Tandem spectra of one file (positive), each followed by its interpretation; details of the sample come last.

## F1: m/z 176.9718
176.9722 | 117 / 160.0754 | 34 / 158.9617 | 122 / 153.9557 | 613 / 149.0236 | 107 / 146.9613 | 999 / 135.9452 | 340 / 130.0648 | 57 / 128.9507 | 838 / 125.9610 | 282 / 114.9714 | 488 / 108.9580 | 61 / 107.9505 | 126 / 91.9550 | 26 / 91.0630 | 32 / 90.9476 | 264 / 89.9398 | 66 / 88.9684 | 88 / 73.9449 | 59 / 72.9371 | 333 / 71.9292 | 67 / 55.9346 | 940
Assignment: Likely inorganic or metal-containing ion. Retention time: 1.3 min.

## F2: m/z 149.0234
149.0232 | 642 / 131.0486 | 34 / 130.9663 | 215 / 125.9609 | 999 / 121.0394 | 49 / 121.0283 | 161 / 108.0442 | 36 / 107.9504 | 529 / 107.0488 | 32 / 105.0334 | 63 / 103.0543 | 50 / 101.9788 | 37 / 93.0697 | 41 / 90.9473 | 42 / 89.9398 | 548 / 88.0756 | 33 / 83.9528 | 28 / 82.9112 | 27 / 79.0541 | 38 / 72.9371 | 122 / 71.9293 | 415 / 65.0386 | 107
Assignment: Likely inorganic or metal-containing ion. Retention time: 1.3 min.

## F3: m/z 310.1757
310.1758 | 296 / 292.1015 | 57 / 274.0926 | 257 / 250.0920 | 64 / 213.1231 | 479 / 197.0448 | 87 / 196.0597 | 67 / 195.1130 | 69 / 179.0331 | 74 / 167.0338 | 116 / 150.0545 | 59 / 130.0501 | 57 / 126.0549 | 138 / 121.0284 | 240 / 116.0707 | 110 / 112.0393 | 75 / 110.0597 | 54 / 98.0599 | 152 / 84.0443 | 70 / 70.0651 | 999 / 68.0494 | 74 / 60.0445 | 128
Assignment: Likely Pro-Pro-Pro, O=C(O)C1CCCN1C(=O)C1CCCN1C(=O)C1CCCN1 or a close isomer (C15H23N3O4, [M+H]+). Retention time: 1.3 min.
Fragment ions: m/z 60.0445 C2H6NO+; m/z 68.0494 C4H6N+; m/z 70.0651 C4H8N+; m/z 84.0443 C4H6NO+; m/z 98.0599 C5H8NO+; m/z 110.0597 C6H8NO+; m/z 112.0393 C5H6NO2+; m/z 116.0707 C5H10NO2+; m/z 121.0284 C7H5O2+; m/z 126.0549 C6H8NO2+; m/z 130.0501 C5H8NO3+; m/z 150.0545 C8H8NO2+; m/z 167.0338 C8H7O4+; m/z 179.0331 C9H7O4+; m/z 195.1130 C10H15N2O2+; m/z 196.0597 C9H10NO4+; m/z 213.1231 C10H17N2O3+ (loss of C5H7NO); m/z 310.1758 C15H24N3O4+ precursor
Structure candidates for C15H23N3O4 [M+H]+, most likely first: Pro-Pro-Pro, O=C(O)C1CCCN1C(=O)C1CCCN1C(=O)C1CCCN1: 0.73; other: 0.27

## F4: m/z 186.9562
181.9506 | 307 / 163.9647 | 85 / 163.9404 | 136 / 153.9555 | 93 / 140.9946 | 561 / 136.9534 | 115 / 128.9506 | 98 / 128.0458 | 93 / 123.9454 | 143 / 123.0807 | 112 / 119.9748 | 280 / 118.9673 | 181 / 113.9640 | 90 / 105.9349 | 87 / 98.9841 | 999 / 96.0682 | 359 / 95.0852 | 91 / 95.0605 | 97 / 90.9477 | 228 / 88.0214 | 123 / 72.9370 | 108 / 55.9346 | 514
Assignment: Likely inorganic or metal-containing ion. Retention time: 1.3 min.

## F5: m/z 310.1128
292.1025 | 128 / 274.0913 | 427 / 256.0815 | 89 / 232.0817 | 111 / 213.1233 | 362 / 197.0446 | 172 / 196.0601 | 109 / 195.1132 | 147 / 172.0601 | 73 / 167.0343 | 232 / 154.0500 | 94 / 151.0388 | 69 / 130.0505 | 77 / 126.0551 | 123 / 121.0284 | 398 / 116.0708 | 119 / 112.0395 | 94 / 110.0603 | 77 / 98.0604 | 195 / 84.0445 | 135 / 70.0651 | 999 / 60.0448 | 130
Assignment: Likely N-acetylneuraminate, CC(=O)NC1C(O)CC(O)(C(=O)O)OC1C(O)C(O)CO or a close isomer (C11H19NO9, [M+H]+). Retention time: 1.4 min.
Fragment ions: m/z 60.0448 C2H6NO+; m/z 70.0651 C4H8N+; m/z 84.0445 C4H6NO+; m/z 98.0604 C5H8NO+; m/z 110.0603 C6H8NO+; m/z 112.0395 C5H6NO2+; m/z 116.0708 C5H10NO2+; m/z 121.0284 C7H5O2+; m/z 126.0551 C6H8NO2+; m/z 130.0505 C5H8NO3+; m/z 151.0388 C8H7O3+; m/z 154.0500 C7H8NO3+; m/z 167.0343 C8H7O4+; m/z 172.0601 C7H10NO4+; m/z 196.0601 C9H10NO4+; m/z 197.0446 C9H9O5+; m/z 232.0817 C9H14NO6+ (loss of C2H6O3); m/z 256.0815 C11H14NO6+ (loss of 3 H2O); m/z 274.0913 C11H16NO7+ (loss of 2 H2O); m/z 292.1025 C11H18NO8+ (loss of H2O)
Structure candidates for C11H19NO9 [M+H]+, most likely first: N-acetylneuraminate, CC(=O)NC1C(O)CC(O)(C(=O)O)OC1C(O)C(O)CO: 0.46; Aceneuramic acid, CC(=O)NC(C(O)CC(=O)C(=O)O)C(O)C(O)C(O)CO: 0.09; CC(=O)NC(C(O)C(O)CO)C1OC(O)(C(=O)O)CC1O: 0.05; other: 0.40

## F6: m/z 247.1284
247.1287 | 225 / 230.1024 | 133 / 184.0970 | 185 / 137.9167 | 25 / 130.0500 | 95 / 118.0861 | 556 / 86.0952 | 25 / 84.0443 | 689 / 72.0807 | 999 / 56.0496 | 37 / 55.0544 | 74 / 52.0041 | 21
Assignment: Likely gamma-glutamylvaline, CC(C)C(NC(=O)CCC(N)C(=O)O)C(=O)O (C10H18N2O5, [M+H]+). Retention time: 1.4 min.
Fragment ions: m/z 55.0544 C4H7+; m/z 72.0807 C4H10N+ valine immonium; m/z 84.0443 C4H6NO+; m/z 118.0861 C5H12NO2+ from *NC(C(=O)O)C(C)C; m/z 130.0500 C5H8NO3+ from *C(=O)CCC(N)C(=O)O; m/z 184.0970 C9H14NO3+ (loss of CH5NO2); m/z 230.1024 C10H16NO5+ (loss of NH3); m/z 247.1287 C10H19N2O5+ precursor
Structure candidates for C10H18N2O5 [M+H]+, most likely first: gamma-glutamylvaline, CC(C)C(NC(=O)CCC(N)C(=O)O)C(=O)O: 0.71; 2-amino-5-[[(1S)-1-carboxybutyl]amino]-5-oxopentanoic acid, CCCC(NC(=O)CCC(N)C(=O)O)C(=O)O: 0.04; other: 0.25

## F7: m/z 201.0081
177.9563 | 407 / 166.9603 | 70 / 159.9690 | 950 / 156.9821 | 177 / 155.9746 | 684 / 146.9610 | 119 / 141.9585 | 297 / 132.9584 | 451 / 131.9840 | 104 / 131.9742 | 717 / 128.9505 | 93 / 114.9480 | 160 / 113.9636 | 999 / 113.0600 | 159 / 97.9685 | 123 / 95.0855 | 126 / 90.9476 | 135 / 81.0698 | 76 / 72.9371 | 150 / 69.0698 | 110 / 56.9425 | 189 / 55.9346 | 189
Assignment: Likely inorganic or metal-containing ion. Retention time: 1.4 min.

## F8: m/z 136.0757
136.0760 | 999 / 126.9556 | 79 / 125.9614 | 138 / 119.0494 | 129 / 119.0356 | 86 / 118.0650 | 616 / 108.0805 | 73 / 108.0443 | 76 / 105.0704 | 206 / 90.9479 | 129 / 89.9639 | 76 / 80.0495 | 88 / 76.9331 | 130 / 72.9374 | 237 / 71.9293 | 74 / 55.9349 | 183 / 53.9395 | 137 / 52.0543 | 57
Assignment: Ion formula C8H10NO+; adduct and structure open. Retention time: 1.4 min.

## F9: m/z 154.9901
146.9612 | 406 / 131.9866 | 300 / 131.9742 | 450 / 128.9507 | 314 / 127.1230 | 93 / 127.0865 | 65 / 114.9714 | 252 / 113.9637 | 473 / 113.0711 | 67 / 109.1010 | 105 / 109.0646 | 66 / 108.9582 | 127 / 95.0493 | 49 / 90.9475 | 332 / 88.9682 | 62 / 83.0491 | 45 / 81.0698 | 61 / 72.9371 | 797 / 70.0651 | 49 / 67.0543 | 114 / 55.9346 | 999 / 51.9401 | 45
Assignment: Likely inorganic or metal-containing ion. Retention time: 1.4 min.

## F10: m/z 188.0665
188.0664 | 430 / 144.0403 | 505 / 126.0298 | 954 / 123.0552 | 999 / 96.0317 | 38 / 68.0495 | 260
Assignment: Ion formula C6H10N3O4+; adduct and structure open. Retention time: 1.4 min.
Fragment ions: m/z 68.0495 C4H6N+; m/z 126.0298 C4H4N3O2+ (loss of C2H6O2); m/z 144.0403 C4H6N3O3+ (loss of C2H4O); m/z 188.0664 C6H10N3O4+ precursor

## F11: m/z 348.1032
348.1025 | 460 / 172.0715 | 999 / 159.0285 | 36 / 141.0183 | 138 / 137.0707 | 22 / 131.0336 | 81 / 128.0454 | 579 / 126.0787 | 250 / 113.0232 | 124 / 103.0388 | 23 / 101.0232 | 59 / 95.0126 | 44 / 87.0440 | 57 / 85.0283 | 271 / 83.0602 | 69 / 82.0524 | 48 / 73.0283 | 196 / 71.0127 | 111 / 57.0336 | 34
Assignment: Likely Cc1ncc([N+](=O)[O-])n1CCOC1OC(C(=O)O)C(O)C(O)C1O or a close isomer (C12H17N3O9, [M+H]+). Retention time: 1.4 min.
Fragment ions: m/z 71.0127 C3H3O2+; m/z 73.0283 C3H5O2+; m/z 83.0602 C4H7N2+; m/z 85.0283 C4H5O2+; m/z 87.0440 C4H7O2+; m/z 95.0126 C5H3O2+; m/z 101.0232 C4H5O3+; m/z 113.0232 C5H5O3+; m/z 128.0454 C4H6N3O2+; m/z 131.0336 C5H7O4+; m/z 141.0183 C6H5O4+; m/z 172.0715 C6H10N3O3+; m/z 348.1025 C12H18N3O9+ precursor
Structure candidates for C12H17N3O9 [M+H]+, most likely first: Cc1ncc([N+](=O)[O-])n1CCOC1OC(C(=O)O)C(O)C(O)C1O: 0.79; other: 0.21

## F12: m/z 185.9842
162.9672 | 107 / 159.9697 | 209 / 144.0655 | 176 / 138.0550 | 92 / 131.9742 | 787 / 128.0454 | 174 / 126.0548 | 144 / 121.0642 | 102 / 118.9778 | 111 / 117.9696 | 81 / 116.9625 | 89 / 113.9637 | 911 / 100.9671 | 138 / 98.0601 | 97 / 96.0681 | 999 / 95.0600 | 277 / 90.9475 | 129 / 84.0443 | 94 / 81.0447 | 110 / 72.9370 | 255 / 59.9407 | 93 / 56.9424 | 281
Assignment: Likely inorganic or metal-containing ion. Retention time: 1.4 min.

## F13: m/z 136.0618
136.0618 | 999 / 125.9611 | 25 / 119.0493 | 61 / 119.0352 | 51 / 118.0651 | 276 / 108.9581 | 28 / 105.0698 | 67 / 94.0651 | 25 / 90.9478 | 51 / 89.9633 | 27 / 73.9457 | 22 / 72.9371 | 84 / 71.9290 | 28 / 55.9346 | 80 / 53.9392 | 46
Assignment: Best ion formula, uncertain: C5H6N5+. Retention time: 1.4 min.

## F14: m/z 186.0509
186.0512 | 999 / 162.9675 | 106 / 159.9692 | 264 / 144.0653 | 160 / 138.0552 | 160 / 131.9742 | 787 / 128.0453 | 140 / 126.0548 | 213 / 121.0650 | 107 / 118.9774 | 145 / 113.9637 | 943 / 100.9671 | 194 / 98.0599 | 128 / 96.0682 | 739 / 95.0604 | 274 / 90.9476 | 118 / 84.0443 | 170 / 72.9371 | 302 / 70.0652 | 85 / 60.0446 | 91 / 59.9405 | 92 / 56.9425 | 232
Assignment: Ion formula C6H8N3O4+; adduct and structure open. Much of the strong signal is not assigned to this ion. Retention time: 1.5 min.

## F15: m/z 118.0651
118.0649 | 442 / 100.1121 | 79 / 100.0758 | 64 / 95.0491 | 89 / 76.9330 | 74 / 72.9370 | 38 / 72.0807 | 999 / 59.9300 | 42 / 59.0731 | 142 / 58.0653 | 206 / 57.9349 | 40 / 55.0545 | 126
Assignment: Best ion formula, uncertain: C8H8N+. Retention time: 1.5 min.

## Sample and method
Organism or sample type: Mus musculus
Mass spectrometer: Q Exactive
Material: blood serum
Extract: 70% methanol
Project: BAAT knockout mouse metabolome
Keywords: Mouse, bile acid, BAAT
